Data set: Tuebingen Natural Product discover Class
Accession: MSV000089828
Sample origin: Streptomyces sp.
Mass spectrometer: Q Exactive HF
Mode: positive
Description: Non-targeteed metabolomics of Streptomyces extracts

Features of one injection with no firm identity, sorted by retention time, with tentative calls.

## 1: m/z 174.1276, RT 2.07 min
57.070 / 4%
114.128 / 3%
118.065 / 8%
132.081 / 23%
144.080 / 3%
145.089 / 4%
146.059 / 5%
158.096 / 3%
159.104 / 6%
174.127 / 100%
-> Likely formula C12H15N ([M+H]+, ion C12H16N+). Confidence 0.90.
Possible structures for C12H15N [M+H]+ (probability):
2,2,4-Trimethyl-1,2-dihydroquinoline, CC1=CC(C)(C)Nc2ccccc21: 23%
other: 77%
Peaks:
57.070 = C4H9+
118.065 = C8H8N+
132.081 = C9H10N+
144.080 = C10H10N+
145.089 = C10H11N+•
158.096 = C11H12N+
159.104 = C11H13N+•
174.127 = C12H16N+ (precursor)

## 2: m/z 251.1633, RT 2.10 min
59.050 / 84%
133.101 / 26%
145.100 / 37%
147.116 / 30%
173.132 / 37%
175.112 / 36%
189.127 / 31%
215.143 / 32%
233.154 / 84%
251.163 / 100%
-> Likely formula C15H22O3 ([M+H]+, ion C15H23O3+). Confidence 0.89.
Peaks:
59.050 = C3H7O+
133.101 = C10H13+
147.116 = C11H15+
173.132 = C13H17+
175.112 = C12H15O+
189.127 = C13H17O+
215.143 = C15H19O+
233.154 = C15H21O2+
251.163 = C15H23O3+ (precursor)

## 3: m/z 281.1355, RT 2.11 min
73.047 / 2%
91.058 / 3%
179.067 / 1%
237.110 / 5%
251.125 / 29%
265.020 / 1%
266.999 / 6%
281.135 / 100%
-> Precursor loses CH2O to 251.125.

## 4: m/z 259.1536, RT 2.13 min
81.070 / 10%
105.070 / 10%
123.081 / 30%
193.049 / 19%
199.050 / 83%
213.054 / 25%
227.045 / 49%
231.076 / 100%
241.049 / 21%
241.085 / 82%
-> Composition C13H23O5+; not identified further. This ion alone may not settle the call. Much of the strong signal is not assigned to this ion.

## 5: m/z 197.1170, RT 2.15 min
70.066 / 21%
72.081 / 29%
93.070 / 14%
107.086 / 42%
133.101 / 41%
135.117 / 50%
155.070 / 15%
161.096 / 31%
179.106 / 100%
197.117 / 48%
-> Precursor loses H2O to 179.106, 2 H2O to 161.096, C3H6 to 155.070, CH2O2 + H2O to 133.101. Low-mass fragments fit 155.070 C8H11O3+, 135.117 C10H15+, 133.101 C10H13+, 107.086 C8H11+, 93.070 C7H9+, 72.081 C4H10N+.

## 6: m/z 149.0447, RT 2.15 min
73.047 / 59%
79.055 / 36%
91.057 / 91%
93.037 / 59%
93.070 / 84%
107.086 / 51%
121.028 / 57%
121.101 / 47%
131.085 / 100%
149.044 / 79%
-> Low-mass fragments fit 79.055 C6H7+.

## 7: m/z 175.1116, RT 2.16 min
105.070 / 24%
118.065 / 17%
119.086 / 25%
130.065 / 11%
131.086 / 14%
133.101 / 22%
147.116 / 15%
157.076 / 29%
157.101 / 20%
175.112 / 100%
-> Composition C12H15O+; not identified further. Confidence 1.00.
Peaks:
105.070 = C8H9+
119.086 = C9H11+
131.086 = C10H11+
133.101 = C10H13+
147.116 = C11H15+
157.101 = C12H13+
175.112 = C12H15O+ (precursor)

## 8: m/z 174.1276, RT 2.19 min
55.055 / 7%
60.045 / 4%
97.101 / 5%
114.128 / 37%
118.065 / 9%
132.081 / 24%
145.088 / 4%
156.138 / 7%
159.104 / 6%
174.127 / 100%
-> Composition C12H16N+; not identified further. Confidence 1.00.
Possible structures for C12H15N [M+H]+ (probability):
2,2,4-Trimethyl-1,2-dihydroquinoline, CC1=CC(C)(C)Nc2ccccc21: 24%
3-(2-methylpropyl)-1H-indole, CC(C)Cc1c[nH]c2ccccc12: 3%
other: 73%
Peaks:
55.055 = C4H7+
97.101 = C7H13+
118.065 = C8H8N+
132.081 = C9H10N+
145.088 = C10H11N+•
159.104 = C11H13N+•
174.127 = C12H16N+ (precursor)

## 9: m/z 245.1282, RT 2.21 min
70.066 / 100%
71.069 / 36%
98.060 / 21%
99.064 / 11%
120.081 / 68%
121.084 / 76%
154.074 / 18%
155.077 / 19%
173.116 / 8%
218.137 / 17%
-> [M+H]+ of C14H16N2O2; probably cyclo(L-Phe-D-Pro), O=C1NC(Cc2ccccc2)C(=O)N2CCCC12 or a near isomer. Class: Carboxylic acids and derivatives. Confidence 0.88.
Possible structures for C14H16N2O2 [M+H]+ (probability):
cyclo(L-Phe-D-Pro), O=C1NC(Cc2ccccc2)C(=O)N2CCCC12: 88%
other: 12%
Peaks:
70.066 = C4H8N+
98.060 = C5H8NO+
120.081 = C8H10N+
154.074 = C7H10N2O2+•

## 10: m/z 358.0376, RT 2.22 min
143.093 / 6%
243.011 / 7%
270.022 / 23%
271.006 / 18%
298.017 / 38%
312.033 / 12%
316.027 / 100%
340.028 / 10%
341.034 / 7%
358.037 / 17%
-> Probably not a sample metabolite as such: iron adduct ion, FeC16H16NO5+. Confidence 0.51.

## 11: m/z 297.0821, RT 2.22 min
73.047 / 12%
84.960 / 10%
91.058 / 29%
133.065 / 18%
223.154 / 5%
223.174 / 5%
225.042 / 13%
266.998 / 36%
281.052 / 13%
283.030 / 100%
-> Likely metal adduct ion. Confidence 0.52.

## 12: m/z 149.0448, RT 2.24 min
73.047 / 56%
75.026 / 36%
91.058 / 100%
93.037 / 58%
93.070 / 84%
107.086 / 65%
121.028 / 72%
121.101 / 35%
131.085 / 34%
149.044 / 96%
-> Unassigned.

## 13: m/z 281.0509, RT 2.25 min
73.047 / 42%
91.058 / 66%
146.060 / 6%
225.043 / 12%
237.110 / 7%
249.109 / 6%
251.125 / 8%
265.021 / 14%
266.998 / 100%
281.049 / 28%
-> Likely siloxane background ion. Confidence 0.95.

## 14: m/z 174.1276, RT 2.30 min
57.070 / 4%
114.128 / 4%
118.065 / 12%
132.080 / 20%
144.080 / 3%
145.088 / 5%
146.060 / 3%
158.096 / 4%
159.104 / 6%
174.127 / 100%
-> Likely 2,2,4-Trimethyl-1,2-dihydroquinoline, CC1=CC(C)(C)Nc2ccccc21 (C12H15N, [M+H]+). Confidence 0.75.
Possible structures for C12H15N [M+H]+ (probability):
2,2,4-Trimethyl-1,2-dihydroquinoline, CC1=CC(C)(C)Nc2ccccc21: 75%
other: 25%
Peaks:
57.070 = C4H9+
118.065 = C8H8N+
132.080 = C9H10N+
144.080 = C10H10N+
145.088 = C10H11N+•
158.096 = C11H12N+
159.104 = C11H13N+•
174.127 = C12H16N+ (precursor)

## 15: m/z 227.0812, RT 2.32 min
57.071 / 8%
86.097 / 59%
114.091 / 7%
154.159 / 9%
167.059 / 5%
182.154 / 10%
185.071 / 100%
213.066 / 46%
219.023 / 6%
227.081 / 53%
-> [M+H]+ of C13H10N2O2; best candidate, uncertain: methyl 9H-pyrido[3,4-b]indole-3-carboxylate, COC(=O)c1cc2c(cn1)[nH]c1ccccc12. Confidence 0.57.
Possible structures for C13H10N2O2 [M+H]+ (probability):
methyl 9H-pyrido[3,4-b]indole-3-carboxylate, COC(=O)c1cc2c(cn1)[nH]c1ccccc12: 57%
COC(=O)c1nccc2c1[nH]c1ccccc12: 12%
other: 31%
Peaks:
185.071 = C11H9N2O+
213.066 = C12H9N2O2+
227.081 = C13H11N2O2+ (precursor)

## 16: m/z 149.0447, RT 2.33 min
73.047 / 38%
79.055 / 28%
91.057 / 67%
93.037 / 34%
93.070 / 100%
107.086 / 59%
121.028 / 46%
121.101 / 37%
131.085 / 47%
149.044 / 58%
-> Low-mass fragments fit 79.055 C6H7+.

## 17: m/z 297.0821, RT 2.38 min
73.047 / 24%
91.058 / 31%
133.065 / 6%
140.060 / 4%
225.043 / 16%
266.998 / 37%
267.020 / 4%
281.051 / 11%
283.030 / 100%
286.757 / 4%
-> Probably not a sample metabolite as such: iron adduct ion, FeC10H25O4S+. Confidence 0.68.

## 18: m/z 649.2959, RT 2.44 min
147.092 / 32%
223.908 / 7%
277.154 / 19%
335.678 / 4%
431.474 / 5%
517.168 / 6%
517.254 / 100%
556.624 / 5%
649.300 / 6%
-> Precursor loses C5H8O4 to 517.254. Low-mass fragments fit 147.092 C9H11N2+.

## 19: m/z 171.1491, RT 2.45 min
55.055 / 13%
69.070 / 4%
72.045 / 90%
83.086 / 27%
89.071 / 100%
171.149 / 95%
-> Likely formula C9H18N2O ([M+H]+, ion C9H19N2O+). Confidence 0.90.
Possible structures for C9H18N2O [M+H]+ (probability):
3-Cyclohexyl-1,1-dimethylurea, CN(C)C(=O)NC1CCCCC1: 28%
other: 72%
Peaks:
55.055 = C4H7+
69.070 = C5H9+
72.045 = C3H6NO+
83.086 = C6H11+
89.071 = C3H9N2O+
171.149 = C9H19N2O+ (precursor)

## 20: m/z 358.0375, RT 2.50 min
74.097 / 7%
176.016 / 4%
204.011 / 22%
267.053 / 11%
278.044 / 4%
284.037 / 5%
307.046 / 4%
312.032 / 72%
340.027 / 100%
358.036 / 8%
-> Best ion formula, uncertain: C17H12NO6S+. This ion alone may not settle the call. Confidence 0.90.
Peaks:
176.016 = C9H6NOS+
204.011 = C10H6NO2S+
267.053 = C15H9NO4+•
284.037 = C15H10NO3S+
312.032 = C16H10NO4S+
340.027 = C17H10NO5S+
358.036 = C17H12NO6S+ (precursor)

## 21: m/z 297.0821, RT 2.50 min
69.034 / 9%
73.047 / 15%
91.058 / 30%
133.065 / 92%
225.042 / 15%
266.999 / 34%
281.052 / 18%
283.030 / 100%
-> Likely metal adduct ion. Confidence 0.52.

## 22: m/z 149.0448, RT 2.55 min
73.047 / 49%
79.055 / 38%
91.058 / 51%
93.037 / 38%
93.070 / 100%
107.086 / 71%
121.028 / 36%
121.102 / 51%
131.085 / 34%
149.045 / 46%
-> Low-mass fragments fit 79.055 C6H7+.

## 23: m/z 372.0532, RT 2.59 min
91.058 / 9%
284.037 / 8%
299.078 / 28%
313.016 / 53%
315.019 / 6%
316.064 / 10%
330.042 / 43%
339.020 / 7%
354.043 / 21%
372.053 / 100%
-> Likely formula C18H13NO6S ([M+H]+, ion C18H14NO6S+).

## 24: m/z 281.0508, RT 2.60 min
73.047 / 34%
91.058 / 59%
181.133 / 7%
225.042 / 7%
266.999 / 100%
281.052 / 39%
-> Likely siloxane background ion. Confidence 0.95.

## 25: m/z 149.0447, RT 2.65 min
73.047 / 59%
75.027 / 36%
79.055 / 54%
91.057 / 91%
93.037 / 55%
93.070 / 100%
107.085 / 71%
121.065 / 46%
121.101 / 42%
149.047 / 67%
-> Low-mass fragments fit 79.055 C6H7+.

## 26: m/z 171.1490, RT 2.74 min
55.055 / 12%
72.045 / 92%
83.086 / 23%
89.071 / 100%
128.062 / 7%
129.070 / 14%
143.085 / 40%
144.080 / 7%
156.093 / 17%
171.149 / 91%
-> Likely formula C9H18N2O ([M+H]+, ion C9H19N2O+). Confidence 0.89.
Possible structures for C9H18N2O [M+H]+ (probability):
3-Cyclohexyl-1,1-dimethylurea, CN(C)C(=O)NC1CCCCC1: 24%
other: 76%
Peaks:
55.055 = C4H7+
72.045 = C3H6NO+
83.086 = C6H11+
89.071 = C3H9N2O+
171.149 = C9H19N2O+ (precursor)

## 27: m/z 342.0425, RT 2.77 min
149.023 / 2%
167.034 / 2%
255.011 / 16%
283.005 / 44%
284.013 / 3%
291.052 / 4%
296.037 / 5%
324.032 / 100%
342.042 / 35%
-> Ranked ion formulas (unconfirmed): C9H16N3O7S2+ 0.14. Precursor loses H2O to 324.032.

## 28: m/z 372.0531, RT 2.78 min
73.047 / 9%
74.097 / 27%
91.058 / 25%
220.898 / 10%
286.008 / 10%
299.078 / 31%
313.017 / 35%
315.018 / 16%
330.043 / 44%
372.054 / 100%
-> Best ion formula, uncertain: C18H14NO6S+. This scan alone may not settle the call.

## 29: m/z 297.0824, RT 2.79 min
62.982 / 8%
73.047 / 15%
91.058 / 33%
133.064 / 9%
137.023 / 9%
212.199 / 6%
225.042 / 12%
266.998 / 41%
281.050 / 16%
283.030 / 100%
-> Probably not a sample metabolite as such: iron adduct ion, FeC10H25O4S+. Confidence 0.68.

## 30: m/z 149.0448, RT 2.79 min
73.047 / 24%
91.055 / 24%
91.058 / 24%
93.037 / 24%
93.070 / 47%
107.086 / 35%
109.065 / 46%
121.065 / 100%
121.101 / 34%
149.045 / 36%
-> Unassigned.
